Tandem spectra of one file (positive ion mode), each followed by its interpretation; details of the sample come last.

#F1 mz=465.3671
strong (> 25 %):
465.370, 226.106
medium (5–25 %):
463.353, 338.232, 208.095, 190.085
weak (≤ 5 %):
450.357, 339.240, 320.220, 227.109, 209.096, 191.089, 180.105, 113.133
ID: Composition C30H50NaO2+; not identified further. Another ion of the same compound would help confirm this. Elutes at 12.4 min.

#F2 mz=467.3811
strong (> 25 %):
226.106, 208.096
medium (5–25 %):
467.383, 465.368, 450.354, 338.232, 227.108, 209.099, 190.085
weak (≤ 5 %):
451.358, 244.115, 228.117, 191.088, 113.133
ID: Best ion formula, uncertain: C30H52NaO2+. Another ion of the same compound would help confirm this. Some main peaks are unassigned, so the spectrum may be mixed. Elutes at 12.4 min.

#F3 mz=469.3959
strong (> 25 %):
228.122 [C11H18NO4+], 210.111 [C11H16NO3+]
medium (5–25 %):
453.374, 452.371 [C27H50NO4+ (loss of NH3)], 340.247 [C19H34NO4+], 322.236, 229.126, 211.115, 182.117 [C10H16NO2+], 171.064 [C8H11O4+], 113.132 [C8H17+]
weak (≤ 5 %):
341.250, 283.188 [C16H27O4+], 136.111 [C9H14N+]
ID: Ion C27H53N2O4+, likely [M+NH4]+ of C27H49NO4; structure open. A better scan would help confirm this. (p = 0.70). Elutes at 12.5 min.

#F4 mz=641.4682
strong (> 25 %):
340.173, 298.163 [C15H24NO5+], 280.153 [C15H22NO4+]
medium (5–25 %):
452.302 [C25H42NO6+], 410.292 [C23H40NO5+], 392.277 [C23H38NO4+], 341.180, 299.165, 281.157, 278.137 [C15H20NO4+], 262.141 [C15H20NO3+], 234.148 [C14H20NO2+]
weak (≤ 5 %):
641.474 [C35H65N2O8+ precursor], 283.115
ID: Best ion formula, uncertain: C35H65N2O8+. (p = 0.53). Elutes at 12.5 min.

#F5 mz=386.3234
strong (> 25 %):
145.049 [C6H9O4+], 127.039 [C6H7O3+]
medium (5–25 %):
369.298 [C22H41O4+ (loss of NH3)], 257.173 [C14H25O4+], 128.042, 113.133 [C8H17+], 99.045 [C5H7O2+]
weak (≤ 5 %):
258.177, 239.163, 146.052
ID: Ion C22H44NO4+, likely [M+NH4]+ of C22H40O4; structure open. Class: Fatty Acyls. A better scan would help confirm this. (p = 0.86). Elutes at 12.6 min.

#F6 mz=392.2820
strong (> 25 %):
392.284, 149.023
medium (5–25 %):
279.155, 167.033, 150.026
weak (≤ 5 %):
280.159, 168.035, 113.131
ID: Ranked ion formulas (unconfirmed): C23H38NO4+ (score 0.31, explains 76%). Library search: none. Elutes at 12.6 min.

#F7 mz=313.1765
strong (> 25 %):
313.178 [C20H25O3+ precursor]
medium (5–25 %):
295.167 [C20H23O2+ (loss of H2O)], 267.172 [C19H23O+ (loss of CH2O2)], 225.125 [C16H17O+ (loss of C4H8O2)], 207.113
weak (≤ 5 %):
285.180, 277.164, 199.107, 191.107 [C12H15O2+], 183.119, 171.081 [C12H11O+], 169.100 [C13H13+], 163.110 [C11H15O+], 135.082 [C9H11O+]
ID: Best ion formula, uncertain: C20H25O3+. A better scan would help confirm this. (p = 0.79). Elutes at 12.7 min.

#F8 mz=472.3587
strong (> 25 %):
171.065 [C8H11O4+]
medium (5–25 %):
417.253, 395.313 [C24H43O4+ (loss of C2H7NO2)], 283.189 [C16H27O4+], 172.067, 153.053 [C8H9O3+]
weak (≤ 5 %):
455.334, 413.265, 396.315, 361.193, 284.191, 125.059
ID: Best ion formula, uncertain: C26H50NO6+. (p = 0.69). Elutes at 12.7 min.

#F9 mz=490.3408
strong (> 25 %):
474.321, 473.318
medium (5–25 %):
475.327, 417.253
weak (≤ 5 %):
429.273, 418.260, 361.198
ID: Mass differences fit NH3 to 473.318. Ranked ion formulas (unconfirmed): C31H44N3O2+ (score 0.60, explains 94%); C29H45N3NaO2+ (score 0.15, explains 100%). If C31H44N3O2+: peaks explained: 473.318 C31H41N2O2+, 417.253 C27H33N2O2+. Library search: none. Elutes at 12.7 min.

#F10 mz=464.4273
strong (> 25 %):
448.408, 447.404 [C26H55O5+ (loss of NH3)], 195.121 [C8H19O5+]
medium (5–25 %):
464.431 [C26H58NO5+ precursor], 177.111, 133.086, 89.061
weak (≤ 5 %):
449.408, 341.339, 196.125, 151.096, 107.071, 85.102
ID: Tentatively 2-[2-[2-(2-octadecoxyethoxy)ethoxy]ethoxy]ethanol, CCCCCCCCCCCCCCCCCCOCCOCCOCCOCCO or a related isomer (C26H54O5, [M+NH4]+). (p = 0.51). Elutes at 12.9 min.
Chance of each structure for C26H54O5 [M+NH4]+: 2-[2-[2-(2-octadecoxyethoxy)ethoxy]ethoxy]ethanol, CCCCCCCCCCCCCCCCCCOCCOCCOCCOCCO, p=0.40 | something else, p=0.60

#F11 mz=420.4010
strong (> 25 %):
403.377 [C24H51O4+ (loss of NH3)], 151.096 [C6H15O4+], 89.061
medium (5–25 %):
405.383, 404.380, 152.098, 133.085
weak (≤ 5 %):
341.339 [C22H45O2+ (loss of C2H9NO2)], 127.149, 113.131, 107.071, 90.065, 85.102 [C6H13+], 71.089
ID: Tentatively 2-[2-(2-octadecoxyethoxy)ethoxy]ethanol, CCCCCCCCCCCCCCCCCCOCCOCCOCCO or a related isomer (C24H50O4, [M+NH4]+). (p = 0.51). Elutes at 12.9 min.
Chance of each structure for C24H50O4 [M+NH4]+: 2-[2-(2-octadecoxyethoxy)ethoxy]ethanol, CCCCCCCCCCCCCCCCCCOCCOCCOCCO, p=0.51 | CC(C)CCCCCCCCCCCCCCCOCCOCCOCCO (in silico), p=0.03 | something else, p=0.46

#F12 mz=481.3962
strong (> 25 %):
240.121 [C12H18NO4+], 222.111 [C12H16NO3+]
medium (5–25 %):
464.371 [C28H50NO4+ (loss of NH3)], 352.247 [C20H34NO4+], 334.236, 241.125, 223.113, 194.116 [C11H16NO2+], 176.106 [C11H14NO+], 113.132 [C8H17+]
weak (≤ 5 %):
465.375, 353.249, 335.240, 212.127 [C11H18NO3+]
ID: Ion C28H53N2O4+, likely [M+NH4]+ of C28H49NO4; structure open. Class: Fatty Acyls. A better scan would help confirm this. (p = 0.81). Elutes at 13.0 min.

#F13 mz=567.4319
strong (> 25 %):
266.138 [C14H20NO4+], 248.127 [C14H18NO3+]
medium (5–25 %):
378.263 [C22H36NO4+], 267.141, 249.130, 202.122 [C13H16NO+]
weak (≤ 5 %):
379.265, 230.116, 220.130
ID: Ion C32H59N2O6+, likely [M+NH4]+ of C32H55NO6; structure open. (p = 0.75). Elutes at 13.0 min.

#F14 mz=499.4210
strong (> 25 %):
499.428 [C32H55N2O2+ precursor], 497.362, 423.361 [C30H47O+ (loss of C2H8N2O)], 191.176 [C9H23N2O2+]
medium (5–25 %):
437.287, 424.365, 319.305, 231.207 [C12H27N2O2+], 177.161, 175.151, 163.149 [C12H19+], 163.142 [C7H19N2O2+], 149.130, 135.118 [C10H15+]
ID: Best ion formula, uncertain: C32H55N2O2+. Another ion of the same compound would help confirm this. (p = 0.89). Elutes at 13.0 min.

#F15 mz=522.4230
strong (> 25 %):
240.122 [C12H18NO4+], 222.111 [C12H16NO3+]
medium (5–25 %):
464.377 [C28H50NO4+ (loss of C2H6N2)], 464.347 [C26H46N3O4+ (loss of C4H10)], 463.357 [C27H47N2O4+ (loss of C3H9N)], 352.247 [C20H34NO4+], 334.236 [C20H32NO3+], 223.113, 194.117 [C11H16NO2+], 149.095 [C10H13O+], 113.133 [C8H17+]
weak (≤ 5 %):
241.133 [C15H17N2O+], 225.068, 80.951
ID: Best ion formula, uncertain: C30H56N3O4+. Another ion of the same compound would help confirm this. (p = 0.69). Elutes at 13.0 min.

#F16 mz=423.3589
strong (> 25 %):
423.361 [C30H47O+ precursor]
medium (5–25 %):
404.376, 295.167, 231.208 [C17H27+], 217.194 [C16H25+], 193.155, 191.180 [C14H23+], 189.167, 175.147 [C13H19+], 163.146 [C12H19+], 151.095, 135.118 [C10H15+], 109.101 [C8H13+], 95.086 [C7H11+]
ID: Composition C30H47O+; not identified further. Class: Prenol lipids. A better scan would help confirm this. (p = 0.97). Elutes at 13.0 min.

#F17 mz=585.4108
strong (> 25 %):
585.410 [C36H57O6+ precursor], 313.180 [C20H25O3+], 295.168 [C20H23O2+], 251.140 [C18H19O+]
medium (5–25 %):
314.182, 269.152 [C18H21O2+], 267.172 [C19H23O+], 265.157 [C19H21O+], 249.159, 240.115, 225.126 [C16H17O+], 221.131 [C17H17+], 209.094 [C15H13O+], 197.096 [C14H13O+]
ID: Ion C36H57O6+, likely [M+H]+ of C36H56O6; structure open. (p = 0.76). Elutes at 13.1 min.
Chance of each structure for C36H56O6 [M+H]+: CCCCCCC=CCCCCCCCC(=O)OC1C(C)=CC23C(=O)C(C=C(CO)C(O)C12O)C1C(CC3C)C1(C)C, p=0.14 | something else, p=0.86

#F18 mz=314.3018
strong (> 25 %):
297.276 [C19H37O2+ (loss of NH3)], 265.251 [C18H33O+ (loss of CH7NO)], 247.241 [C18H31+ (loss of CH9NO2)], 149.133 [C11H17+], 127.037
medium (5–25 %):
177.162, 168.038, 153.127 [C10H17O+], 135.119, 121.104, 111.080 [C7H11O+], 107.085 [C8H11+], 97.107, 81.071 [C6H9+]
ID: Ion C19H40NO2+, likely [M+NH4]+ of C19H36O2; structure open. Class: Fatty Acyls. (p = 0.90). Elutes at 13.2 min.

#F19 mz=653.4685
strong (> 25 %):
464.301 [C26H42NO6+], 352.176 [C18H26NO6+], 334.164 [C18H24NO5+], 310.163 [C16H24NO5+], 292.153 [C16H22NO4+]
medium (5–25 %):
465.303, 353.180, 335.165, 311.169, 293.158, 274.144 [C16H20NO3+], 256.130, 246.147 [C15H20NO2+]
weak (≤ 5 %):
404.283
ID: Ion C36H65N2O8+, likely [M+NH4]+ of C36H61NO8; structure open. (p = 0.71). Elutes at 13.2 min.

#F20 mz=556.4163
strong (> 25 %):
367.247 [C21H35O5+], 255.121 [C13H19O5+], 237.111 [C13H17O4+]
medium (5–25 %):
479.373 [C29H51O5+ (loss of C2H7NO2)], 368.251, 256.124, 238.116
weak (≤ 5 %):
554.412
ID: Ion C31H58NO7+, likely [M+NH4]+ of C31H54O7; structure open. (p = 0.76). Elutes at 13.3 min.

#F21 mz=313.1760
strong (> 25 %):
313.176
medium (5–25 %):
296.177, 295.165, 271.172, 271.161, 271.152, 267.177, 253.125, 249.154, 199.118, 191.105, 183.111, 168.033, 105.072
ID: Best ion formula, uncertain: C20H25O3+. A better scan would help confirm this. Elutes at 13.5 min.

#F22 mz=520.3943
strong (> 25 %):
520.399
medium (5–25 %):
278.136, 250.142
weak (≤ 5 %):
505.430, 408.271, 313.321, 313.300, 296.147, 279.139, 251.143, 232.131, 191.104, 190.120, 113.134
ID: Low-mass fragments fit 113.134 C8H17+. Ranked ion formulas (unconfirmed): C26H54N3O7+ (score 0.09, explains 84%). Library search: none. Elutes at 13.9 min.

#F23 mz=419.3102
strong (> 25 %):
362.336, 149.023 [C8H5O3+], 127.147 [C9H19+]
medium (5–25 %):
419.316 [C26H43O4+ precursor], 167.030, 85.103 [C6H13+], 83.023, 71.088
weak (≤ 5 %):
417.338, 360.324, 294.175, 293.174 [C17H25O4+], 275.160 [C17H23O3+], 150.027
ID: Composition C26H43O4+; not identified further. Class: Benzene and substituted derivatives. A better scan would help confirm this. (p = 0.97). Elutes at 13.9 min.

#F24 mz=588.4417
strong (> 25 %):
253.070 [C12H13O6+], 213.075 [C10H13O5+]
medium (5–25 %):
399.273 [C22H39O6+], 397.257, 309.131 [C16H21O6+], 287.148 [C14H23O6+], 285.132 [C14H21O6+], 269.138 [C14H21O5+], 267.121 [C14H19O5+], 229.069 [C10H13O6+], 214.078, 211.060 [C10H11O5+], 193.049 [C10H9O4+], 181.048 [C9H9O4+]
ID: Ion C32H62NO8+, likely [M+NH4]+ of C32H58O8; structure open. A better scan would help confirm this. (p = 0.71). Elutes at 13.9 min.
Chance of each structure for C32H58O8 [M+NH4]+: tris(2-ethylhexyl) 2-acetyloxypropane-1,2,3-tricarboxylate, CCCCC(CC)COC(=O)CC(CC(=O)OCC(CC)CCCC)(OC(C)=O)C(=O)OCC(CC)CCCC, p=0.18 | something else, p=0.82

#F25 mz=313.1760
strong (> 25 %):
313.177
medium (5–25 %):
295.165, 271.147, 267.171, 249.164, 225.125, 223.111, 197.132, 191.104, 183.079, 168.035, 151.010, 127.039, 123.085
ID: Best ion formula, uncertain: C20H25O3+. A better scan would help confirm this. Elutes at 14.0 min.

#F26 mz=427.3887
strong (> 25 %):
427.392 [C30H51O+ precursor], 409.382 [C30H49+ (loss of H2O)], 366.374, 137.132 [C10H17+], 123.119, 109.100 [C8H13+]
medium (5–25 %):
217.192, 189.161 [C14H21+], 177.161, 163.148 [C12H19+], 161.134 [C12H17+], 149.133 [C11H17+], 135.119, 95.085 [C7H11+]
ID: Composition C30H51O+; not identified further. A better scan would help confirm this. (p = 0.97). Elutes at 14.0 min.

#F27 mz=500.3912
strong (> 25 %):
483.366 [C28H51O6+ (loss of NH3)], 259.116 [C12H19O6+], 241.106 [C12H17O5+], 185.044 [C8H9O5+], 167.033 [C8H7O4+]
medium (5–25 %):
484.370, 441.295, 371.246 [C20H35O6+], 354.235, 353.231, 260.121, 243.119 [C12H19O5+], 242.107, 168.036
ID: Best ion formula, uncertain: C28H54NO6+. A better scan would help confirm this. (p = 0.54). Elutes at 14.1 min.

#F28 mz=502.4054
strong (> 25 %):
243.122 [C12H19O5+], 187.060 [C8H11O5+], 169.049 [C8H9O4+]
medium (5–25 %):
485.381 [C28H53O6+ (loss of NH3)], 442.302, 441.298, 355.249, 299.183, 244.124, 241.107 [C12H17O5+], 185.045 [C8H9O5+], 170.051, 167.032 [C8H7O4+]
weak (≤ 5 %):
486.388
ID: Best ion formula, uncertain: C28H56NO6+. Elutes at 14.2 min.

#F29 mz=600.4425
strong (> 25 %):
299.148 [C15H23O6+], 225.075 [C11H13O5+]
medium (5–25 %):
411.273 [C23H39O6+], 300.151, 281.137 [C15H21O5+], 226.077, 207.064 [C11H11O4+], 179.069 [C10H11O3+], 161.059 [C10H9O2+]
weak (≤ 5 %):
412.275, 282.139, 243.085 [C11H15O6+], 227.086, 189.053 [C11H9O3+]
ID: Best ion formula, uncertain: C33H62NO8+. (p = 0.66). Elutes at 14.4 min.

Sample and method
Source given for the study: eudicotyledons
Acquired on: Maxis II q-TOF
Preparation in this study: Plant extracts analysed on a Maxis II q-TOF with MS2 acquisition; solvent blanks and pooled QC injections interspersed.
Data set: Various plant parts
Tags: Euphorbia, LC-MS
